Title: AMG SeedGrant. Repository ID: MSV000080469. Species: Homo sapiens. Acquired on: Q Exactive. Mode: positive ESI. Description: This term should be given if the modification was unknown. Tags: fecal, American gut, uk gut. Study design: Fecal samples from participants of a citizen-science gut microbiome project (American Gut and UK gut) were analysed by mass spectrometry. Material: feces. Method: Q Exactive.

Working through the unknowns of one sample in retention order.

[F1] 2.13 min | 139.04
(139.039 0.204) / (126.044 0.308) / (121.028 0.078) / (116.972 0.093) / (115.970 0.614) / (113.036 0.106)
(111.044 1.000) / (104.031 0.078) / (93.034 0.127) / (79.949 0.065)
Small ions: 111.044 C6H7O2+, 93.034 C6H5O+. No confident formula. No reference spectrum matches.

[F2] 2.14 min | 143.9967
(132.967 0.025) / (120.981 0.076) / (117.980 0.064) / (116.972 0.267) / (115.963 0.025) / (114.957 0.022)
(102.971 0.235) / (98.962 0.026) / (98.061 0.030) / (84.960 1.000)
Reads as inorganic or metal-containing ion.

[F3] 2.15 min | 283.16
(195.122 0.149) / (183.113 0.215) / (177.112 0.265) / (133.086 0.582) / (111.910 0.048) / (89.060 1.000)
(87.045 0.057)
No confident formula. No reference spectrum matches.

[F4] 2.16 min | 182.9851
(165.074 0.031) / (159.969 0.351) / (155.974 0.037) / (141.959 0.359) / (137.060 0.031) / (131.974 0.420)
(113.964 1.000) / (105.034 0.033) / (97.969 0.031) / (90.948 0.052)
Reads as inorganic or metal-containing ion.

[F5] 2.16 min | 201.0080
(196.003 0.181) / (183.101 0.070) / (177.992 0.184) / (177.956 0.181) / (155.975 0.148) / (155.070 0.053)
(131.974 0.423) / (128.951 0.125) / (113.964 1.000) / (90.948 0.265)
Reads as inorganic or metal-containing ion.

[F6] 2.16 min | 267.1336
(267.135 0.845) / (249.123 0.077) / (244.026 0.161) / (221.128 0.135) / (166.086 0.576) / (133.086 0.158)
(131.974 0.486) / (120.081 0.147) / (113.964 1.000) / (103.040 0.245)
Small ions: 120.081 C8H10N+, 103.040 C4H7O3+. No confident formula. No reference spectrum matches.

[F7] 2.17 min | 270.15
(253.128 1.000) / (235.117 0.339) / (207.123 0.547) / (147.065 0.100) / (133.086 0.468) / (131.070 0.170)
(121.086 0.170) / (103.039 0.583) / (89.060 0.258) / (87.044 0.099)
Small ions: 121.086 C5H13O3+, 89.060 C4H9O2+, 87.044 C4H7O2+. Possible markers: 89.060 (polyethylene glycol unit). No confident formula. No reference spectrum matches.

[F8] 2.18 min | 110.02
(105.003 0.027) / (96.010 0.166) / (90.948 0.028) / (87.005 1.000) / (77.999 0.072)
Likely magnesium adduct ion: MgC2H4N3O+.

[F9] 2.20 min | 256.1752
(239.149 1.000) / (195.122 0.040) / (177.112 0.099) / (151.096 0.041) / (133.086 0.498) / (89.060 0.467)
No confident formula. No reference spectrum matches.

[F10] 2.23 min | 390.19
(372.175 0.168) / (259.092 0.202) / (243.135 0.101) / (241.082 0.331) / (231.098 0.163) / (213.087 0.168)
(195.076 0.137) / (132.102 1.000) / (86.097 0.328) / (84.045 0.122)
Small ions: 132.102 C6H14NO2+, 86.097 C5H12N+, 84.045 C4H6NO+. Possible markers: 86.097 (leucine or isoleucine immonium). No confident formula. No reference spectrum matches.

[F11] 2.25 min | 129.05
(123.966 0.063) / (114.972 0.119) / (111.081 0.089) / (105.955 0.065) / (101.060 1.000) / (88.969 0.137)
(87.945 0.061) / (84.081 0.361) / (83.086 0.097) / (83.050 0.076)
No confident formula. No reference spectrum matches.

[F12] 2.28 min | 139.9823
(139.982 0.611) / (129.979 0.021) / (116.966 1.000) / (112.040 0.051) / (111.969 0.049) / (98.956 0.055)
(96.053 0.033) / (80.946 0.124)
Reads as inorganic or metal-containing ion. This scan alone may not settle the call.

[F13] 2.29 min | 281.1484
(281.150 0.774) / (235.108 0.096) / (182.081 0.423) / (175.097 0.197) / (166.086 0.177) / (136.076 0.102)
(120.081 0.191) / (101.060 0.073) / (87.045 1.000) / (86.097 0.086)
Small ions: 136.076 C8H10NO+, 120.081 C8H10N+, 101.060 C5H9O2+, 87.045 C4H7O2+, 86.097 C5H12N+. Possible markers: 120.081 (phenylalanine immonium). No confident formula. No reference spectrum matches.

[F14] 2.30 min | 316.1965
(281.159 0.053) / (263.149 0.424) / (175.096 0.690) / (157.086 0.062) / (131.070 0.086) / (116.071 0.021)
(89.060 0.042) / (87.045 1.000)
Small ions: 87.045 C4H7O2+. No confident formula. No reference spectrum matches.

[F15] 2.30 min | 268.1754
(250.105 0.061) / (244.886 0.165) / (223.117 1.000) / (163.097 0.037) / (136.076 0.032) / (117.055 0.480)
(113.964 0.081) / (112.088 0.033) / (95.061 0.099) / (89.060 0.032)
No confident formula. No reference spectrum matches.
